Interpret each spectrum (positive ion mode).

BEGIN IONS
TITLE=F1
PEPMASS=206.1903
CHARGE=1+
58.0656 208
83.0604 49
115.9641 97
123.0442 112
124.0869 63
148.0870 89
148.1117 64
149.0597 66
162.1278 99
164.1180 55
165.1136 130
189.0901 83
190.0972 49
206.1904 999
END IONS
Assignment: Ion formula probably C14H24N+. RT 11.8 min.

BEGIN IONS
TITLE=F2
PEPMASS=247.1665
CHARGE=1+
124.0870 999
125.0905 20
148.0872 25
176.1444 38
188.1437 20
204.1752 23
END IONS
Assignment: Ion formula probably C12H19N6+. Another ion of the same compound would help confirm this. RT 11.8 min.
Fragment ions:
  124.0870 C6H10N3+

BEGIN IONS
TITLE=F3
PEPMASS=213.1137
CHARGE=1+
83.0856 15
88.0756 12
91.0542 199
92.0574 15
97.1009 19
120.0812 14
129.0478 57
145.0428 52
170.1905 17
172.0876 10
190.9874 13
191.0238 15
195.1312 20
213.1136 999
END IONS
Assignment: Ion C12H13N4+, likely [M+H]+ of C12H12N4; structure open. This scan alone may not settle the call. RT 11.8 min.
Structure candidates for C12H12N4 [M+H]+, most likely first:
  5-Amino-1-benzyl-3-methyl-1H-pyrazole-4-carbonitrile, Cc1nn(Cc2ccccc2)c(N)c1C#N 0.10
  something else 0.90
Fragment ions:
  213.1136 C12H13N4+ (precursor)
  172.0876 C10H10N3+ (loss of C2H3N)
  120.0812 C8H10N+ (loss of C4H3N3)
  91.0542 C7H7+

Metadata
Organism: Rattus norvegicus
Acquired on: Q Exactive
Material: cecum
Setting: site NY
Method: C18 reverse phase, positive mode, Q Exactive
Extract: 50% MeOH
Data set: CMI - SEED - Cecum Metabolomics
